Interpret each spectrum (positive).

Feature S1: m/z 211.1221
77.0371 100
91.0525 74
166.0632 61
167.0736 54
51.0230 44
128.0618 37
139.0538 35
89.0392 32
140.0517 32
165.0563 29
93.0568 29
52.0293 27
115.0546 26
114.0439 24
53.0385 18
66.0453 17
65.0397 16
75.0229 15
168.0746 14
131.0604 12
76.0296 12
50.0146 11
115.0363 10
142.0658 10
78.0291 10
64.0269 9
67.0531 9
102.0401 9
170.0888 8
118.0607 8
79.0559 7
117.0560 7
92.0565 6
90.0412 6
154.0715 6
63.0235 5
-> Ion C14H15N2+, likely [M+H]+ of C14H14N2; structure open. RT = 113 s.
Candidates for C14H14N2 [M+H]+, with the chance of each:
  0.07 N,N-diphenylaziridin-1-amine, c1ccc(N(c2ccccc2)N2CC2)cc1
  0.05 2-ethenyl-1,1-diphenylhydrazine, C=CNN(c1ccccc1)c1ccccc1
  0.88 other
Assigned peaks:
  51.0230 = C4H3+
  53.0385 = C4H5+
  63.0235 = C5H3+
  65.0397 = C5H5+
  67.0531 = C5H7+
  77.0371 = C6H5+
  89.0392 = C7H5+
  91.0525 = C7H7+
  115.0546 = C9H7+ (loss of C5H8N2)
  131.0604 = C8H7N2+ (loss of C6H8)
  139.0538 = C11H7+ (loss of C3H8N2)
  142.0658 = C10H8N+ (loss of C4H7N)
  166.0632 = C12H8N+ (loss of C2H7N)

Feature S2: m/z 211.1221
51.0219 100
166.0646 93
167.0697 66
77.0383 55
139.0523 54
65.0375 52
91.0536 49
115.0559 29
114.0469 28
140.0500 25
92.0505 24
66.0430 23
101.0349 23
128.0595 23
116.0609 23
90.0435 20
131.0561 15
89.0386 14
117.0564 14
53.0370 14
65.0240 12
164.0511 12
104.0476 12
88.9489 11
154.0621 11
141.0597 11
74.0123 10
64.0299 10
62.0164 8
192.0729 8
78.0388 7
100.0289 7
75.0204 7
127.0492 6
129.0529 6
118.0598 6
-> Ion C14H15N2+, likely [M+H]+ of C14H14N2; structure open. RT = 113 s.
Candidates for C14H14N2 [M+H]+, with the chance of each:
  0.07 N,N-diphenylaziridin-1-amine, c1ccc(N(c2ccccc2)N2CC2)cc1
  0.05 2-ethenyl-1,1-diphenylhydrazine, C=CNN(c1ccccc1)c1ccccc1
  0.88 other
Assigned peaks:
  51.0219 = C4H3+
  53.0370 = C4H5+
  65.0375 = C5H5+
  77.0383 = C6H5+
  89.0386 = C7H5+
  91.0536 = C7H7+
  92.0505 = C6H6N+
  104.0476 = C7H6N+
  139.0523 = C11H7+ (loss of C3H8N2)
  140.0500 = C10H6N+ (loss of C4H9N)
  166.0646 = C12H8N+ (loss of C2H7N)

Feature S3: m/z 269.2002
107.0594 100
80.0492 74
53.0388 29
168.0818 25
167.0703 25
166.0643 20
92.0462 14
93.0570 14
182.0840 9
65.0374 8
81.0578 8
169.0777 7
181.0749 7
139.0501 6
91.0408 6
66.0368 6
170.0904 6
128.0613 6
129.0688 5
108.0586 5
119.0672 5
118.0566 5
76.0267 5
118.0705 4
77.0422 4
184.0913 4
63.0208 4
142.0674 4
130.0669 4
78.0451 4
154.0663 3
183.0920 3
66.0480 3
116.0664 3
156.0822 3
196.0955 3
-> [M+H]+ of C18H24N2, probably 6PPD, CC(C)CC(C)Nc1ccc(Nc2ccccc2)cc1. RT = 113 s.
Candidates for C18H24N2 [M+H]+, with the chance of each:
  0.86 6PPD, CC(C)CC(C)Nc1ccc(Nc2ccccc2)cc1
  0.04 4-N-hexan-2-yl-1-N-phenylbenzene-1,4-diamine, CCCCC(C)Nc1ccc(Nc2ccccc2)cc1
  0.10 other
Assigned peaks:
  53.0388 = C4H5+
  65.0374 = C5H5+
  80.0492 = C5H6N+
  107.0594 = C6H7N2+
  129.0688 = C10H9+
  168.0818 = C12H10N+

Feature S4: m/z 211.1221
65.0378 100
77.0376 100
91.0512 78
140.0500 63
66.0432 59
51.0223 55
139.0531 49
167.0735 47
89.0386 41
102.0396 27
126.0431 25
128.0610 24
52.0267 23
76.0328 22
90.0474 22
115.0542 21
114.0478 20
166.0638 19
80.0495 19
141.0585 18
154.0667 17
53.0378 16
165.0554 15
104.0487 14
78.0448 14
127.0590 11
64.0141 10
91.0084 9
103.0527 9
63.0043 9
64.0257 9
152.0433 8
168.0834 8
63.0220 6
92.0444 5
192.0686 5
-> Ion C14H15N2+, likely [M+H]+ of C14H14N2; structure open. RT = 113 s.
Candidates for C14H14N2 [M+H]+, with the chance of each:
  0.07 N,N-diphenylaziridin-1-amine, c1ccc(N(c2ccccc2)N2CC2)cc1
  0.05 2-ethenyl-1,1-diphenylhydrazine, C=CNN(c1ccccc1)c1ccccc1
  0.88 other
Assigned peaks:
  51.0223 = C4H3+
  53.0378 = C4H5+
  63.0220 = C5H3+
  65.0378 = C5H5+
  77.0376 = C6H5+
  80.0495 = C5H6N+
  89.0386 = C7H5+
  103.0527 = C8H7+
  104.0487 = C7H6N+
  115.0542 = C9H7+ (loss of C5H8N2)
  139.0531 = C11H7+ (loss of C3H8N2)
  140.0500 = C10H6N+ (loss of C4H9N)
  166.0638 = C12H8N+ (loss of C2H7N)

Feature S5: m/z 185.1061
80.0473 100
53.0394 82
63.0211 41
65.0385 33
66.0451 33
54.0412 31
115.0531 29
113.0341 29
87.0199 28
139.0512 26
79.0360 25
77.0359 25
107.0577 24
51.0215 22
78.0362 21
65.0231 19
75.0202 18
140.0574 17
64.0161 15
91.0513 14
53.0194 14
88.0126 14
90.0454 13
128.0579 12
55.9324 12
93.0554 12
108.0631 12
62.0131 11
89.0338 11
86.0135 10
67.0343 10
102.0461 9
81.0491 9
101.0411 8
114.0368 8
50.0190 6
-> Ion C12H13N2+, likely [M+H]+ of C12H12N2; structure open. Much of the strong signal is not assigned to this ion. RT = 114 s

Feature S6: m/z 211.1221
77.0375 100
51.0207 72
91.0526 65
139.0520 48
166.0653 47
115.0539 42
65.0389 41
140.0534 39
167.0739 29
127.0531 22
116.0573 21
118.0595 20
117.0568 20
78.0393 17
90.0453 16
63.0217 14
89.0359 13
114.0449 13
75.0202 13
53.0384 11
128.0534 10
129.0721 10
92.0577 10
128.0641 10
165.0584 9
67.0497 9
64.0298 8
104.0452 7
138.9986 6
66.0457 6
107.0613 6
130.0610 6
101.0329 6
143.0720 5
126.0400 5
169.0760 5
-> Ion C14H15N2+, likely [M+H]+ of C14H14N2; structure open. RT = 114 s.
Candidates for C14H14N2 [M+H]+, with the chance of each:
  0.07 N,N-diphenylaziridin-1-amine, c1ccc(N(c2ccccc2)N2CC2)cc1
  0.05 2-ethenyl-1,1-diphenylhydrazine, C=CNN(c1ccccc1)c1ccccc1
  0.88 other
Assigned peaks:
  53.0384 = C4H5+
  63.0217 = C5H3+
  65.0389 = C5H5+
  77.0375 = C6H5+
  91.0526 = C7H7+
  107.0613 = C6H7N2+
  115.0539 = C9H7+ (loss of C5H8N2)
  127.0531 = C10H7+ (loss of C4H8N2)
  166.0653 = C12H8N+ (loss of C2H7N)

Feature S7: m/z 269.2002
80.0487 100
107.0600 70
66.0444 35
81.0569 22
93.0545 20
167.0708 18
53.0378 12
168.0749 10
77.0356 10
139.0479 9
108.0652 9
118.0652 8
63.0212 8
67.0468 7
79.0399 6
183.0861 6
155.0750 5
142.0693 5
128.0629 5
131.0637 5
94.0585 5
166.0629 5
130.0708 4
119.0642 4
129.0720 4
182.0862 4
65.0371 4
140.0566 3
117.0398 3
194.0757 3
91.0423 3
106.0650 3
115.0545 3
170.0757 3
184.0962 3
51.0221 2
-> [M+H]+ of C18H24N2, probably 6PPD, CC(C)CC(C)Nc1ccc(Nc2ccccc2)cc1. RT = 114 s.
Candidates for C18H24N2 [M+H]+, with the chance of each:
  0.87 6PPD, CC(C)CC(C)Nc1ccc(Nc2ccccc2)cc1
  0.04 4-N-hexan-2-yl-1-N-phenylbenzene-1,4-diamine, CCCCC(C)Nc1ccc(Nc2ccccc2)cc1
  0.09 other
Assigned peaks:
  53.0378 = C4H5+
  63.0212 = C5H3+
  65.0371 = C5H5+
  80.0487 = C5H6N+
  107.0600 = C6H7N2+
  118.0652 = C8H8N+

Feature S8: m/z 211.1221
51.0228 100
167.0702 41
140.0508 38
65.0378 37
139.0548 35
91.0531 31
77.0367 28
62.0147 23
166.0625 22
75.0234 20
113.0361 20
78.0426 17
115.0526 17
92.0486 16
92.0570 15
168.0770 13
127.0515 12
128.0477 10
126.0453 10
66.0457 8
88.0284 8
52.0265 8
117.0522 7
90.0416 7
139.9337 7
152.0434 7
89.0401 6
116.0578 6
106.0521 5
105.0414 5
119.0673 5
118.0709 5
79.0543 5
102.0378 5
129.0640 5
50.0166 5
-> Ion C14H15N2+, likely [M+H]+ of C14H14N2; structure open. RT = 115 s.
Candidates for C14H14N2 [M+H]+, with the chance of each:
  0.07 N,N-diphenylaziridin-1-amine, c1ccc(N(c2ccccc2)N2CC2)cc1
  0.05 2-ethenyl-1,1-diphenylhydrazine, C=CNN(c1ccccc1)c1ccccc1
  0.88 other
Assigned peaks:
  51.0228 = C4H3+
  65.0378 = C5H5+
  79.0543 = C6H7+
  91.0531 = C7H7+
  92.0486 = C6H6N+
  115.0526 = C9H7+ (loss of C5H8N2)
  128.0477 = C9H6N+ (loss of C5H9N)
  139.0548 = C11H7+ (loss of C3H8N2)

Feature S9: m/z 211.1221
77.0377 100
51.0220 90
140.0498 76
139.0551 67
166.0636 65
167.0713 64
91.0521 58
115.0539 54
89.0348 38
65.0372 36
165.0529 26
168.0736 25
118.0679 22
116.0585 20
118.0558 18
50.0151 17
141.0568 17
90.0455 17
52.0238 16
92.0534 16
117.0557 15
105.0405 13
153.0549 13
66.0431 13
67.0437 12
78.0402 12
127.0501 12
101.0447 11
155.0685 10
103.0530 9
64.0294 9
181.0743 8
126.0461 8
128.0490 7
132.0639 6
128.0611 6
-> Ion C14H15N2+, likely [M+H]+ of C14H14N2; structure open. RT = 115 s.
Candidates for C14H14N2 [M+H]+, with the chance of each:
  0.07 N,N-diphenylaziridin-1-amine, c1ccc(N(c2ccccc2)N2CC2)cc1
  0.05 2-ethenyl-1,1-diphenylhydrazine, C=CNN(c1ccccc1)c1ccccc1
  0.88 other
Assigned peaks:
  51.0220 = C4H3+
  65.0372 = C5H5+
  77.0377 = C6H5+
  103.0530 = C8H7+
  115.0539 = C9H7+ (loss of C5H8N2)
  128.0490 = C9H6N+ (loss of C5H9N)
  139.0551 = C11H7+ (loss of C3H8N2)
  140.0498 = C10H6N+ (loss of C4H9N)
  166.0636 = C12H8N+ (loss of C2H7N)
  181.0743 = C12H9N2+ (loss of C2H6)

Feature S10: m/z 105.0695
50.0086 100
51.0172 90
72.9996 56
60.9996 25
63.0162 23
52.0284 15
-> Composition C8H9+; not identified further. Much of the strong signal is not assigned to this ion. RT = 120 s

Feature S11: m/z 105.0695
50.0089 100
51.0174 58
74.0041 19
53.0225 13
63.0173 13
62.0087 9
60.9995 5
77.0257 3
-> Composition C8H9+; not identified further. Much of the strong signal is not assigned to this ion. RT = 121 s

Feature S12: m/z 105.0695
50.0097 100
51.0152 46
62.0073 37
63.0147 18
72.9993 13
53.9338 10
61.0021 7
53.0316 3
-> Composition C8H9+; not identified further. Much of the strong signal is not assigned to this ion. RT = 121 s

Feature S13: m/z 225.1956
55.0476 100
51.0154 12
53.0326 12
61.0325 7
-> Composition C13H25N2O+; not identified further. A better scan would help confirm this. Much of the strong signal is not assigned to this ion. RT = 122 s

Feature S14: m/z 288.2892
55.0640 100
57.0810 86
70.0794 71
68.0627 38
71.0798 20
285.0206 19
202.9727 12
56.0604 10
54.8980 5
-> Tentative composition C17H38NO2+. A better scan would help confirm this. Much of the strong signal is not assigned to this ion. RT = 125 s

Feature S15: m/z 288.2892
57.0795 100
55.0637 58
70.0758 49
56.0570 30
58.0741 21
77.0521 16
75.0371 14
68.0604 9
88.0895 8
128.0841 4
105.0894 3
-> Tentative composition C17H38NO2+. A better scan would help confirm this. Much of the strong signal is not assigned to this ion. RT = 126 s

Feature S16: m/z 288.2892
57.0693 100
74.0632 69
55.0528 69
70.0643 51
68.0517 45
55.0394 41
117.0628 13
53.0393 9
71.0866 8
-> Tentative composition C17H38NO2+. RT = 126 s.
Candidates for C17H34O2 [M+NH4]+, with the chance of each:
  0.14 Isopropyl myristate, CCCCCCCCCCCCCC(=O)OC(C)C
  0.06 7-Methyloctyl octanoate, CCCCCCCC(=O)OCCCCCCC(C)C
  0.05 Nonyl octanoate, CCCCCCCCCOC(=O)CCCCCCC
  0.05 octyl 7-methyloctanoate, CCCCCCCCOC(=O)CCCCCC(C)C
  0.70 other
Assigned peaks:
  53.0393 = C4H5+
  55.0528 = C4H7+
  57.0693 = C4H9+
  70.0643 = C4H8N+
  71.0866 = C5H11+

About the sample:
Organism: Antarctic bacteria
Mass spectrometer: Agilent QTOF
Medium: ISP4
Study: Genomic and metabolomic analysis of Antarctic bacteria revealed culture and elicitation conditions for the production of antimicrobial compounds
